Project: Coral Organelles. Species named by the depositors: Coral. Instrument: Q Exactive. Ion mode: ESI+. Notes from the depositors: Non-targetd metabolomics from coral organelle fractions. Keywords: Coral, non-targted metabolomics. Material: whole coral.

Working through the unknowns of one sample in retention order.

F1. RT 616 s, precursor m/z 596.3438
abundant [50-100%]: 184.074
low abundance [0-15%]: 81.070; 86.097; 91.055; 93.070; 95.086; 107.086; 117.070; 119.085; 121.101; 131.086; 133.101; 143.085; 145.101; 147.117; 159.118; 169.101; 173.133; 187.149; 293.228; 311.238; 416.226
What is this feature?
By mass alone: 173.133 C13H17+, 169.101 C13H13+, 145.101 C11H13+, 143.085 C11H11+, 133.101 C10H13+, 131.086 C10H11+, 121.101 C9H13+, 119.085 C9H11+, 117.070 C9H9+, 107.086 C8H11+, 95.086 C7H11+, 93.070 C7H9+, 91.055 C7H7+, 86.097 C5H12N+, 81.070 C6H9+. Formula: undetermined. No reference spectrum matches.

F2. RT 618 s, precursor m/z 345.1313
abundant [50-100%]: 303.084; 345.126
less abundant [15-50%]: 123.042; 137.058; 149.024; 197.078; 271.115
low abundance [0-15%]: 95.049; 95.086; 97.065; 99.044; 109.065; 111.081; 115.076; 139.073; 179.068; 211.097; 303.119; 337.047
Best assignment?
Precursor loses C3H6 to 303.084. By mass alone: 115.076 C6H11O2+, 109.065 C7H9O+, 97.065 C6H9O+. Tentative formulas, best first: C17H22NaO6+, score 0.38. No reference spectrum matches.

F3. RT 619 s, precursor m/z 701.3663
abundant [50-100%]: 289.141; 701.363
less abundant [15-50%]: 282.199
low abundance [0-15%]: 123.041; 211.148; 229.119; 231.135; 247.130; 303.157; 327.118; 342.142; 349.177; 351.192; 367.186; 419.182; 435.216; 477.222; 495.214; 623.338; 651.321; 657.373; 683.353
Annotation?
Formula: undetermined. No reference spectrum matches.

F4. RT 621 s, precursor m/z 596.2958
abundant [50-100%]: 207.998 [C3H8NNaO6P+]
less abundant [15-50%]: 120.966; 389.305 [C25H41O3+]
low abundance [0-15%]: 79.054 [C6H7+]; 81.070 [C6H9+]; 91.054 [C7H7+]; 93.070 [C7H9+]; 95.086 [C7H11+]; 97.065; 105.070; 107.086; 109.102; 110.021 [C3H5NNaO2+]; 119.085; 121.101; 131.085; 133.101; 147.117; 184.074; 509.267 [C27H42O7P+ (loss of CH6NNaO2)]; 596.293 [precursor]
Best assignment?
Tentatively the lipid LPS 22:4 (C28H48NO9P, [M+Na]+).

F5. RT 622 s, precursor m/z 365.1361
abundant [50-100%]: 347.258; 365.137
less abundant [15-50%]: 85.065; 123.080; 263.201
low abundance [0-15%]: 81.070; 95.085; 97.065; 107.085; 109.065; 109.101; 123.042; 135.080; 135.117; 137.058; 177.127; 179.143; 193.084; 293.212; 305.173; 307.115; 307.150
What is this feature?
Tentative composition C20H22NaO5+. A better scan would help confirm this.

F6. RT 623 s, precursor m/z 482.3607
abundant [50-100%]: 104.107 [C5H14NO+]
less abundant [15-50%]: 482.361 [precursor]
low abundance [0-15%]: 86.097 [C5H12N+]; 125.000 [C2H6O4P+]; 184.073 [C5H15NO4P+]
Annotation?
Likely the lipid LPC O-16:0 (C24H52NO6P, [M+H]+).

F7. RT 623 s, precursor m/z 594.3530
abundant [50-100%]: 104.107 [C5H14NO+]; 535.280 [C27H45NaO7P+ (loss of C3H9N)]
less abundant [15-50%]: 86.097 [C5H12N+]; 146.982 [C2H5NaO4P+]; 594.354 [precursor]
low abundance [0-15%]: 97.065; 389.306; 411.288
What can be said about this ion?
Tentatively the lipid LPC 22:4 (C30H54NO7P, [M+Na]+).

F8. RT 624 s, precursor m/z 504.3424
abundant [50-100%]: 104.107 [C5H14NO+]; 445.269 [C21H43NaO6P+ (loss of C3H9N)]
less abundant [15-50%]: 86.097 [C5H12N+]; 504.343 [precursor]
low abundance [0-15%]: 146.982 [C2H5NaO4P+]
What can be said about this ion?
Tentatively the lipid LPC O-16:0 (C24H52NO6P, [M+Na]+).

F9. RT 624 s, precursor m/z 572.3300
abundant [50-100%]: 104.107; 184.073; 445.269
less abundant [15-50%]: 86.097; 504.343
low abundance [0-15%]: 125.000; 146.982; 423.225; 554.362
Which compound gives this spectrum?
By mass alone: 104.107 C5H14NO+, 86.097 C5H12N+. Possible markers: 104.107 (choline). Formula: undetermined. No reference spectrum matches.

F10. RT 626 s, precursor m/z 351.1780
abundant [50-100%]: 293.136 [C14H22NaO5+ (loss of C3H6O)]; 351.178 [precursor]
less abundant [15-50%]: 123.042; 235.094 [C11H16NaO4+ (loss of C6H12O2)]
low abundance [0-15%]: 93.070 [C7H9+]; 95.086 [C7H11+]; 107.085 [C8H11+]; 109.101 [C8H13+]; 119.085 [C9H11+]; 121.101 [C9H13+]; 123.081 [C8H11O+]; 135.117 [C10H15+]; 149.133 [C11H17+]; 161.132 [C12H17+ (loss of C5H11NaO6)]; 179.068 [C8H12NaO3+ (loss of C9H16O3)]; 193.084 [C9H14NaO3+ (loss of C8H14O3)]; 233.115 [C12H18NaO3+ (loss of C5H10O3)]; 237.110 [C11H18NaO4+ (loss of C6H10O2)]; 241.195; 251.126 [C12H20NaO4+ (loss of C5H8O2)]; 259.206; 309.168 [C15H26NaO5+ (loss of C2H2O)]
Annotation?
Ion C17H28NaO6+, likely [M+Na]+ of C17H28O6; structure open.

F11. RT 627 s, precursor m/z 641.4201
abundant [50-100%]: 221.154 [C14H21O2+]; 549.358 [C35H49O5+ (loss of C7H8)]; 641.421 [precursor]
less abundant [15-50%]: 93.070 [C7H9+]; 105.070 [C8H9+]; 107.086 [C8H11+]; 119.086 [C9H11+]; 121.101 [C9H13+]; 133.101 [C10H13+]; 143.086 [C11H11+]; 145.101 [C11H13+]; 147.080 [C10H11O+]; 149.096 [C10H13O+]; 157.101 [C12H13+]; 159.117 [C12H15+]; 165.091 [C10H13O2+]; 171.117 [C13H15+]; 183.117 [C14H15+]; 197.133 [C15H17+]; 203.143 [C14H19O+]; 215.143 [C15H19O+]; 223.149 [C17H19+]
What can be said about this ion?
Composition C42H57O5+; not identified further.
Structure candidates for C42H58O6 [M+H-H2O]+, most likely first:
  Fucoxanthin, CC(=O)OC1CC(C)(C)C(=C=CC(C)=CC=CC(C)=CC=CC=C(C)C=CC=C(C)C(=O)CC23OC2(C)CC(O)CC3(C)C)C(C)(O)C1: 0.23
  not listed: 0.77

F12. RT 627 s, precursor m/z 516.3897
abundant [50-100%]: 104.107 [C5H14NO+]; 516.389 [precursor]
less abundant [15-50%]: 132.102 [C6H14NO2+]
low abundance [0-15%]: 86.097; 95.085 [C7H11+]; 97.065 [C6H9O+]; 99.044; 101.060; 107.085; 109.101; 111.080; 113.060 [C6H9O2+]; 115.076; 121.101 [C9H13+]; 122.060; 123.042; 123.080 [C8H11O+]; 123.117; 137.057; 137.096 [C9H13O+]; 177.128; 450.209
Which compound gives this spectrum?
Tentatively LDGCC 18:1, CCCCCCCCC=CCCCCCCCC(=O)OCC(O)COC(OCC[N+](C)(C)C)C(=O)[O-] or a related isomer (C28H53NO7, [M+H]+).
Structure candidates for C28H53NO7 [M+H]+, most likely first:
  LDGCC 18:1, CCCCCCCCC=CCCCCCCCC(=O)OCC(O)COC(OCC[N+](C)(C)C)C(=O)[O-]: 0.60
  not listed: 0.40

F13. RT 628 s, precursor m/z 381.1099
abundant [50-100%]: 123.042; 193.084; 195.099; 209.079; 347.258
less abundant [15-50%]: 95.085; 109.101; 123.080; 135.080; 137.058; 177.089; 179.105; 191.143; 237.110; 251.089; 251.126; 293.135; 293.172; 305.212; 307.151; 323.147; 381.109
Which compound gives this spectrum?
Tentative composition C20H22KO5+. This ion alone may not settle the call.

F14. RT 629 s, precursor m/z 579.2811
abundant [50-100%]: 353.266 [C19H38NaO4+]
low abundance [0-15%]: 115.037 [C3H8NaO3+]; 149.021; 230.994; 249.004; 341.052 [C9H18NaO10S+]; 579.280 [precursor]
Annotation?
Likely the lipid SQMG 16:0 (C25H48O11S, [M+Na]+).

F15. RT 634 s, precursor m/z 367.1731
abundant [50-100%]: 123.042; 137.057 [C6H10NaO2+]; 237.110 [C11H18NaO4+ (loss of C6H10O3)]; 367.172 [precursor]
less abundant [15-50%]: 121.062 [C6H10NaO+]; 179.068 [C8H12NaO3+ (loss of C9H16O4)]; 193.084 [C9H14NaO3+ (loss of C8H14O4)]; 293.137 [C14H22NaO5+ (loss of C3H6O2)]; 331.263; 349.274
low abundance [0-15%]: 95.086 [C7H11+]; 109.101 [C8H13+]; 123.080 [C8H11O+]; 123.117 [C9H15+]; 137.096 [C9H13O+]; 181.084 [C8H14NaO3+ (loss of C9H14O4)]; 195.100 [C9H16NaO3+ (loss of C8H12O4)]; 209.078 [C9H14NaO4+ (loss of C8H14O3)]; 235.094 [C11H16NaO4+ (loss of C6H12O3)]; 309.131 [C14H22NaO6+ (loss of C3H6O)]; 309.168 [C15H26NaO5+ (loss of C2H2O2)]; 321.280
Identity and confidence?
Ion C17H28NaO7+, likely [M+Na]+ of C17H28O7; structure open.
